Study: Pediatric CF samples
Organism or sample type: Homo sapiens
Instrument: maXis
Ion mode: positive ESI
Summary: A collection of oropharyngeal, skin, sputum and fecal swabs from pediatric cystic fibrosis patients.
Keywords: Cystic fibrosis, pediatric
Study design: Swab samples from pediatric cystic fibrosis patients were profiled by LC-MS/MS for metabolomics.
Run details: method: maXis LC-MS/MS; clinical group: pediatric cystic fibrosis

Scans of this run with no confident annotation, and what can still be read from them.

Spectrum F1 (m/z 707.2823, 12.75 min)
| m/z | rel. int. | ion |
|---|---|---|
| 147.119 | 3 |  |
| 163.149 | 5 |  |
| 179.105 | 5 |  |
| 221.117 | 4 |  |
| 269.240 | 3 |  |
| 278.178 | 3 |  |
| 283.263 | 7 |  |
| 310.284 | 3 |  |
| 312.295 | 3 |  |
| 365.135 | 100 | C20H22NaO5+ |
| 366.136 | 12 |  |
| 367.136 | 5 |  |
| 395.365 | 3 |  |
| 409.768 | 3 |  |
| 421.270 | 5 |  |
| 423.271 | 4 |  |
| 455.303 | 4 |  |
| 495.268 | 13 |  |
| 497.257 | 3 |  |
| 551.325 | 14 |  |
| 577.449 | 7 |  |
| 578.442 | 4 |  |
| 579.449 | 4 |  |
| 607.377 | 8 |  |
| 608.407 | 7 |  |
| 643.457 | 4 |  |
| 663.452 | 7 |  |
| 705.562 | 31 |  |
What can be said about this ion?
Ion formula probably C40H44NaO10+. This scan alone may not settle the call.

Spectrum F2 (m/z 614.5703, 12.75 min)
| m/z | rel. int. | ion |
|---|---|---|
| 119.085 | 5 | C9H11+ |
| 121.104 | 6 |  |
| 133.100 | 6 | C10H13+ |
| 139.149 | 4 |  |
| 261.146 | 6 |  |
| 265.260 | 5 |  |
| 282.280 | 5 |  |
| 283.265 | 8 |  |
| 303.192 | 5 |  |
| 304.195 | 5 |  |
| 309.278 | 100 | C20H37O2+ |
| 310.282 | 17 |  |
| 311.193 | 5 |  |
| 311.293 | 31 | C20H39O2+ |
| 311.387 | 4 |  |
| 327.191 | 7 |  |
| 329.192 | 4 |  |
| 329.238 | 16 |  |
| 333.198 | 5 |  |
| 334.217 | 5 |  |
| 355.296 | 6 |  |
| 357.235 | 5 |  |
| 363.253 | 4 |  |
| 411.336 | 8 |  |
| 476.344 | 5 |  |
| 554.462 | 6 |  |
| 611.512 | 21 |  |
| 612.500 | 14 |  |
What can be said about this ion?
Ion formula probably C37H76NO5+.

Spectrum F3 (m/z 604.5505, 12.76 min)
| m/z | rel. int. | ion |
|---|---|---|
| 117.088 | 3 |  |
| 153.127 | 4 | C10H17O+ |
| 166.167 | 2 |  |
| 183.211 | 5 | C13H27+ |
| 253.210 | 2 |  |
| 255.231 | 100 | C16H31O2+ |
| 256.234 | 15 |  |
| 283.263 | 14 | C18H35O2+ |
| 284.294 | 3 |  |
| 291.157 | 2 |  |
| 297.275 | 2 |  |
| 309.266 | 2 |  |
| 317.198 | 3 |  |
| 318.211 | 4 |  |
| 319.218 | 5 |  |
| 365.140 | 3 |  |
| 366.134 | 5 |  |
| 396.376 | 2 |  |
What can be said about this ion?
Ion formula probably C35H74NO6+.
Structure candidates for C35H70O6 [M+NH4]+, most likely first: CCCCCCCCCCCCCOCCOCCOCCOCCOC(=O)CCCCCCCCCCCCC (in silico) 0.17; other 0.83

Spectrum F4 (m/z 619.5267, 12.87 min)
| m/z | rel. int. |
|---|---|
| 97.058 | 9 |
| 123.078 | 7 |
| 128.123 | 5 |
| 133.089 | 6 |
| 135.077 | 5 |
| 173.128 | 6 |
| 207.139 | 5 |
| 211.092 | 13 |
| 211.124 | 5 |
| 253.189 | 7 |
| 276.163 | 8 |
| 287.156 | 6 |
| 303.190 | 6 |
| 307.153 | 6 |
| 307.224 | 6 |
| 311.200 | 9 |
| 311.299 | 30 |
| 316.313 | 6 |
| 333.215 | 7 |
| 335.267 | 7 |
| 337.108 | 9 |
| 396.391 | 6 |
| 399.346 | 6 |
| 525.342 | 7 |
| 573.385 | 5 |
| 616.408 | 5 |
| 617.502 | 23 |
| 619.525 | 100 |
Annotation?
Ion formula probably C39H71O5+.

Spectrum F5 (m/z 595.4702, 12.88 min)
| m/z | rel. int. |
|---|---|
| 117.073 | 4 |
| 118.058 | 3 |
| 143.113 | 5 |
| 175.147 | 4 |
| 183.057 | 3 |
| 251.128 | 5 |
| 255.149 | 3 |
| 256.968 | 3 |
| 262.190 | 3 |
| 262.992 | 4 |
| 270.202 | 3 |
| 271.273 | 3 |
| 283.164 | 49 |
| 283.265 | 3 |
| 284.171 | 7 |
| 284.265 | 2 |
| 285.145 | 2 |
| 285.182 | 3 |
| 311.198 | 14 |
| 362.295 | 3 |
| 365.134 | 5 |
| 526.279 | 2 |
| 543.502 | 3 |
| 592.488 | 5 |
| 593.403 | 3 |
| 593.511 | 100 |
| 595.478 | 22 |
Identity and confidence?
Ion formula probably C39H63O4+. This scan alone may not settle the call. Much of the strong signal is not assigned to this ion.

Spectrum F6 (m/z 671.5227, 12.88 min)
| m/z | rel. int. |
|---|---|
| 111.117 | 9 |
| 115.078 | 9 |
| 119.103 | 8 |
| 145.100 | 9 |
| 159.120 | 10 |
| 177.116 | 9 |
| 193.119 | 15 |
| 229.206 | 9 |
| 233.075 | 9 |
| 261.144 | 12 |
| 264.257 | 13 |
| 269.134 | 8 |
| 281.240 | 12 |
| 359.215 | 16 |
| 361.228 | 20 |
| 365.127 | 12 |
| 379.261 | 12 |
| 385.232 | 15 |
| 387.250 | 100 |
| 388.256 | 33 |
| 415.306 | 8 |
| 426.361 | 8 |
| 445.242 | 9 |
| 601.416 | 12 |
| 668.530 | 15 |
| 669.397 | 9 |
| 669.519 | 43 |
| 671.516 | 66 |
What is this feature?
Low-mass fragments fit 145.100 C11H13+, 111.117 C8H15+.

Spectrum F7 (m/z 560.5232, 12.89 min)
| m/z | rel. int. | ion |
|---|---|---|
| 81.067 | 5 |  |
| 95.087 | 8 |  |
| 153.086 | 5 |  |
| 189.020 | 7 |  |
| 205.119 | 5 |  |
| 210.939 | 5 |  |
| 255.232 | 100 | C16H31O2+ |
| 256.236 | 15 |  |
| 259.165 | 6 |  |
| 283.264 | 11 |  |
| 284.277 | 8 |  |
| 357.069 | 5 |  |
| 366.084 | 5 |  |
| 413.372 | 6 |  |
| 465.374 | 5 |  |
| 557.446 | 6 |  |
Which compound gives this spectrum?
Ion C33H70NO5+, likely [M+NH4]+ of C33H66O5; structure open. This scan alone may not settle the call.

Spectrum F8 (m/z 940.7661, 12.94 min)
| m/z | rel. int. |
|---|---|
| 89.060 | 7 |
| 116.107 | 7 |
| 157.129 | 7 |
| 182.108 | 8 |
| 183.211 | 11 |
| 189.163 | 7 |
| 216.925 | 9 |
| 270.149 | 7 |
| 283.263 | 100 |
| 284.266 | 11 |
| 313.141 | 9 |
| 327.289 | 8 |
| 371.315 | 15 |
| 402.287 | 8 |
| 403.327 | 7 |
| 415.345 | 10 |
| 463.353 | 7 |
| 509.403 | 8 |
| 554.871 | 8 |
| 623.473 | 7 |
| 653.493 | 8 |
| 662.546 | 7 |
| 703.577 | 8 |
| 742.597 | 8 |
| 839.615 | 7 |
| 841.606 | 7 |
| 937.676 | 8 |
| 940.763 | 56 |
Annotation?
Low-mass fragments fit 116.107 C6H14NO+, 89.060 C4H9O2+.

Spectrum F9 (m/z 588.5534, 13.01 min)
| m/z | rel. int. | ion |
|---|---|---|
| 85.072 | 7 |  |
| 109.098 | 6 |  |
| 117.070 | 4 | C9H9+ |
| 131.084 | 5 | C10H11+ |
| 157.110 | 6 |  |
| 167.112 | 5 |  |
| 173.132 | 5 | C13H17+ |
| 197.128 | 5 |  |
| 201.160 | 6 |  |
| 205.128 | 7 |  |
| 213.159 | 4 |  |
| 216.924 | 5 |  |
| 221.076 | 5 |  |
| 235.136 | 6 |  |
| 261.219 | 8 | C18H29O+ |
| 275.135 | 5 |  |
| 283.263 | 100 | C18H35O2+ |
| 284.265 | 17 |  |
| 284.314 | 5 |  |
| 295.211 | 4 |  |
| 297.278 | 11 | C19H37O2+ |
| 304.258 | 4 |  |
| 309.270 | 4 |  |
| 338.095 | 4 |  |
| 569.057 | 4 |  |
| 586.500 | 5 |  |
| 586.564 | 4 |  |
Which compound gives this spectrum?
Ion C35H74NO5+, likely [M+NH4]+ of C35H70O5; structure open. This scan alone may not settle the call.
Structure candidates for C35H70O5 [M+NH4]+, most likely first: 2-[2-(2-tridecoxyethoxy)ethoxy]ethyl hexadecanoate, CCCCCCCCCCCCCCCC(=O)OCCOCCOCCOCCCCCCCCCCCCC 0.42; other 0.58

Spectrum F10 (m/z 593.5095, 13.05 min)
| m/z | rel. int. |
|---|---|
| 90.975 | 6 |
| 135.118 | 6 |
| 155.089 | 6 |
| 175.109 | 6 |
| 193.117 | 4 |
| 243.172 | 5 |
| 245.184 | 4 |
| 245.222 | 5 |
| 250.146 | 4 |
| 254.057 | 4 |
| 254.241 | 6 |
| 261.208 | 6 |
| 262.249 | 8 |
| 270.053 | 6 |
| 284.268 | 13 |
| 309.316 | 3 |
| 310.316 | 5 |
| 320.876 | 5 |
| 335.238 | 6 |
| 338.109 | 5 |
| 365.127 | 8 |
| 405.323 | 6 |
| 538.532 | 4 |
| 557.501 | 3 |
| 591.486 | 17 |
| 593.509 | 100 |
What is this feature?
Ion formula probably C35H70NaO5+. Another ion of the same compound would help confirm this.

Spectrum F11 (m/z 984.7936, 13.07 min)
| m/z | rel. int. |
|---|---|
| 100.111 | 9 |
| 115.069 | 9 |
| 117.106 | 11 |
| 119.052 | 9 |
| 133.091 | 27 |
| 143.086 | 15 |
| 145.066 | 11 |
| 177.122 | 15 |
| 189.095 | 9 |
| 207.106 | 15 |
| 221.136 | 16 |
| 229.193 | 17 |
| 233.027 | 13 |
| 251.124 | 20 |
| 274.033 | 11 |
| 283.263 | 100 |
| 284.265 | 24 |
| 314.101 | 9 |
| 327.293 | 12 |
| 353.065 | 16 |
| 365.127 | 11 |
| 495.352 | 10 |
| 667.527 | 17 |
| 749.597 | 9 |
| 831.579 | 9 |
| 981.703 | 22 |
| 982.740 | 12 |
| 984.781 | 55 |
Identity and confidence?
Ion formula probably C64H106NO6+. This scan alone may not settle the call.

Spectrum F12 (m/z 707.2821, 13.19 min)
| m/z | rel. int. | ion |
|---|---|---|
| 133.089 | 4 |  |
| 178.102 | 3 |  |
| 184.071 | 11 |  |
| 187.143 | 3 |  |
| 221.116 | 3 |  |
| 226.931 | 3 |  |
| 226.952 | 3 |  |
| 243.101 | 4 |  |
| 255.230 | 4 |  |
| 269.246 | 4 |  |
| 311.289 | 3 |  |
| 326.823 | 4 |  |
| 328.815 | 3 |  |
| 339.293 | 3 |  |
| 342.878 | 4 |  |
| 360.845 | 3 |  |
| 365.134 | 100 | C20H22NaO5+ |
| 366.135 | 20 |  |
| 367.137 | 5 |  |
| 411.350 | 4 |  |
| 441.224 | 3 |  |
| 554.357 | 3 |  |
| 562.484 | 3 |  |
| 564.497 | 4 |  |
| 619.414 | 5 |  |
| 665.378 | 3 |  |
| 686.803 | 7 |  |
| 687.128 | 10 |  |
What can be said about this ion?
Ion formula probably C40H44NaO10+. This scan alone may not settle the call.

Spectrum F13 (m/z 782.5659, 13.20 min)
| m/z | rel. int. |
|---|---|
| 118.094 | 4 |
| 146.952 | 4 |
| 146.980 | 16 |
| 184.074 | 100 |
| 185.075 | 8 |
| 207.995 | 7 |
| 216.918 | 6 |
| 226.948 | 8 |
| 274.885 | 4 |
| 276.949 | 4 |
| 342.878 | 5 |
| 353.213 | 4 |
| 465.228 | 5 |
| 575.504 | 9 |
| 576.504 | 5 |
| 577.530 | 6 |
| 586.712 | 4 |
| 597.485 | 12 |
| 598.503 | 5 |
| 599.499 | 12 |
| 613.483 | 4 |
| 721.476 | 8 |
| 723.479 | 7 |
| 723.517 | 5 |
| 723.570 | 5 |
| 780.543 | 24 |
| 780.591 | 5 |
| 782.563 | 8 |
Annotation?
Ion formula C42H82NNaO8P+; adduct and structure open. Another ion of the same compound would help confirm this.

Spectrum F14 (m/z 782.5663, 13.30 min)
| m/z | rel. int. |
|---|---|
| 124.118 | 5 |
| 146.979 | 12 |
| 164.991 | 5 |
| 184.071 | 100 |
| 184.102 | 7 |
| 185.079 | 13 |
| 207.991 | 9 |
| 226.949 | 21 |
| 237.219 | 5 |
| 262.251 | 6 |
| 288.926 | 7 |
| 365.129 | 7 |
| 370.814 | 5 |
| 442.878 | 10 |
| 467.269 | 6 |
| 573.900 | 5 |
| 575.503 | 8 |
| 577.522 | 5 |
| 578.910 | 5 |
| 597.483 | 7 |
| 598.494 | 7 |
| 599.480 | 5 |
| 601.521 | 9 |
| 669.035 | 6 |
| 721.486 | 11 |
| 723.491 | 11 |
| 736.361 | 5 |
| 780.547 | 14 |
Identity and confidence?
Ion formula C42H82NNaO8P+; adduct and structure open. Another ion of the same compound would help confirm this.

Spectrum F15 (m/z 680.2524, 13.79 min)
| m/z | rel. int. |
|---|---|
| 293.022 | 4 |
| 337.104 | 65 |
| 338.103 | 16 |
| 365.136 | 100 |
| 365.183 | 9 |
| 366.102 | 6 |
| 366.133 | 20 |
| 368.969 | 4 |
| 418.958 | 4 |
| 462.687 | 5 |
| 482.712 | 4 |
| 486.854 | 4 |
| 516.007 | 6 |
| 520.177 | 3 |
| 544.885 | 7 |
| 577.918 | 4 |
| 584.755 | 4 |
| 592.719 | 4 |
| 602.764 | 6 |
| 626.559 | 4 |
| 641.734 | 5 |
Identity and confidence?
Formula candidates: C30H43NNaO15+ 0.10.

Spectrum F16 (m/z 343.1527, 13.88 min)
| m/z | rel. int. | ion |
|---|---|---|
| 77.040 | 6 |  |
| 105.033 | 100 | C7H5O+ |
| 106.038 | 12 |  |
| 163.073 | 26 |  |
| 164.093 | 2 |  |
| 176.940 | 3 |  |
| 183.078 | 3 |  |
| 188.955 | 2 |  |
| 192.875 | 6 |  |
| 194.923 | 2 |  |
| 195.027 | 3 |  |
| 228.943 | 3 |  |
| 230.858 | 4 |  |
| 239.144 | 4 |  |
| 240.878 | 3 |  |
| 244.877 | 2 |  |
| 262.940 | 2 |  |
| 264.076 | 3 |  |
| 264.917 | 3 |  |
| 282.915 | 2 |  |
| 294.849 | 2 |  |
| 299.203 | 4 |  |
| 307.134 | 3 |  |
| 310.107 | 2 |  |
Annotation?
Tentatively Di(propylene glycol) dibenzoate, CC(COCC(C)OC(=O)c1ccccc1)OC(=O)c1ccccc1 (C20H22O5, [M+H]+). Class: Benzene and substituted derivatives. This scan alone may not settle the call.
Structure candidates for C20H22O5 [M+H]+, most likely first: Di(propylene glycol) dibenzoate, CC(COCC(C)OC(=O)c1ccccc1)OC(=O)c1ccccc1 0.57; 2-(2-benzoyloxypropoxy)propyl benzoate, CC(COC(=O)c1ccccc1)OCC(C)OC(=O)c1ccccc1 0.13; 3-(3-benzoyloxypropoxy)propyl benzoate, O=C(OCCCOCCCOC(=O)c1ccccc1)c1ccccc1 0.10; 2-(1-benzoyloxypropan-2-yloxy)propyl benzoate, CC(COC(=O)c1ccccc1)OC(C)COC(=O)c1ccccc1 0.05; other 0.15
